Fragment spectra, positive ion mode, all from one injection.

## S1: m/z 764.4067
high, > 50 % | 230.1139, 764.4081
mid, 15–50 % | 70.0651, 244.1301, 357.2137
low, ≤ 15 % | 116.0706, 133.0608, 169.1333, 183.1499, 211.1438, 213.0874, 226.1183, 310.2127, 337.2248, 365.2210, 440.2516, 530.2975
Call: By mass alone: 169.1333 C9H17N2O+, 70.0651 C4H8N+. Commonly read as 70.0651 (proline immonium), though other structures fit. Eluted at 346 s.

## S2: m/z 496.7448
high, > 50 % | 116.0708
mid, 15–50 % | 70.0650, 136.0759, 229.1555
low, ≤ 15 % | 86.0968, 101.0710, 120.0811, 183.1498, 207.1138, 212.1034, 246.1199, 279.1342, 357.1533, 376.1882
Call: By mass alone: 136.0759 C8H10NO+, 120.0811 C8H10N+, 116.0708 C5H10NO2+, 101.0710 C4H9N2O+, 86.0968 C5H12N+, 70.0650 C4H8N+. Commonly read as 136.0759 (tyrosine immonium), 70.0650 (proline immonium), though other structures fit. Eluted at 346 s.

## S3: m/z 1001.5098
high, > 50 % | 1001.5101 [precursor]
mid, 15–50 % | 230.1137, 337.2241, 365.2188, 594.3260
low, ≤ 15 % | 120.0809 [C8H10N+], 183.1491 [C10H19N2O+], 211.1449, 217.1346, 233.1288 [C13H17N2O2+], 245.1293, 252.1348, 261.1236 [C14H17N2O3+], 390.1819, 408.1929, 440.2520, 462.2716, 476.2555, 484.2943, 497.2731, 505.2460, 512.2879, 528.2828, 562.2676, 577.3005, 741.3955, 744.4108, 772.4030
Call: [M+H]+ of C50H68N10O12; a weak lead is CCC(C)C(NC(=O)C1CCCN1C(=O)CNC(=O)C1CCCN1C(=O)C(Cc1ccccc1)NC(=O)C1CCCN1C(=O)C(N)Cc1ccc(O)cc1)C(=O)N1CCCC1C(=O)NC(CC(N)=O)C(=O)O or something close to it. Estimated probability 0.51. Eluted at 347 s.
Candidates for C50H68N10O12 [M+H]+, with the chance of each: CCC(C)C(NC(=O)C1CCCN1C(=O)CNC(=O)C1CCCN1C(=O)C(Cc1ccccc1)NC(=O)C1CCCN1C(=O)C(N)Cc1ccc(O)cc1)C(=O)N1CCCC1C(=O)NC(CC(N)=O)C(=O)O: 38%; none of these: 62%

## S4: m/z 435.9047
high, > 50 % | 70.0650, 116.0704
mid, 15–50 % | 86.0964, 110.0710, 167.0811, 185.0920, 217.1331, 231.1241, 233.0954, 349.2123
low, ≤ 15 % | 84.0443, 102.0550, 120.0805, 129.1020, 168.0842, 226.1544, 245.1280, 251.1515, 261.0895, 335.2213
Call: By mass alone: 167.0811 C8H11N2O2+, 129.1020 C6H13N2O+, 120.0805 C8H10N+, 116.0704 C5H10NO2+, 110.0710 C5H8N3+, 102.0550 C4H8NO2+, 86.0964 C5H12N+, 84.0443 C4H6NO+, 70.0650 C4H8N+. Commonly read as 110.0710 (histidine immonium), 86.0964 (leucine or isoleucine immonium), 70.0650 (proline immonium), though other structures fit. Eluted at 350 s.

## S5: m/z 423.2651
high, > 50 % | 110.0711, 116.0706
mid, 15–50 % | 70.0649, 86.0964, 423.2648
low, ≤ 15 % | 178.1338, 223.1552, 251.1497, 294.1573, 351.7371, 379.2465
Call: By mass alone: 116.0706 C5H10NO2+, 110.0711 C5H8N3+, 86.0964 C5H12N+, 70.0649 C4H8N+. Commonly read as 110.0711 (histidine immonium), 86.0964 (leucine or isoleucine immonium), 70.0649 (proline immonium), though other structures fit. Eluted at 350 s.

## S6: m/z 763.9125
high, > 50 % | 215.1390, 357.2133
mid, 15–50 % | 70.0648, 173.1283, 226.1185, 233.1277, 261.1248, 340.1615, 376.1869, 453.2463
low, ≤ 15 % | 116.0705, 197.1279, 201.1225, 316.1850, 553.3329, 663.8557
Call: By mass alone: 173.1283 C8H17N2O2+, 116.0705 C5H10NO2+, 70.0648 C4H8N+. Commonly read as 70.0648 (proline immonium), though other structures fit. Eluted at 351 s.

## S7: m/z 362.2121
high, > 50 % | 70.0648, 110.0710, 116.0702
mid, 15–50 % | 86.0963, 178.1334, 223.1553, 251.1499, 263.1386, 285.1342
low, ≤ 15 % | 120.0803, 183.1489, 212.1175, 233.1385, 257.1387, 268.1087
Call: By mass alone: 120.0803 C8H10N+, 116.0702 C5H10NO2+, 110.0710 C5H8N3+, 86.0963 C5H12N+, 70.0648 C4H8N+. Commonly read as 110.0710 (histidine immonium), 86.0963 (leucine or isoleucine immonium), 70.0648 (proline immonium), though other structures fit. Eluted at 354 s.

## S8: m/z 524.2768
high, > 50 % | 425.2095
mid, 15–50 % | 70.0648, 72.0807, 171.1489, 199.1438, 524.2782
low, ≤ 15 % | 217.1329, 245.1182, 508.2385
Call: By mass alone: 171.1489 C9H19N2O+, 72.0807 C4H10N+, 70.0648 C4H8N+. Commonly read as 70.0648 (proline immonium), though other structures fit. Tentative formulas, best first: C26H42N3O6S+ (score 0.30, explains 92%). Eluted at 355 s.

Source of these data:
Instrument: impact II
Medium: LB
Treatment: vehicle (DMSO)
Run type: medium control
Time: 24 h
Extract: C18 solid-phase extraction
Study: Burkholderia trimethoprim SCFM2vsLB
Tags: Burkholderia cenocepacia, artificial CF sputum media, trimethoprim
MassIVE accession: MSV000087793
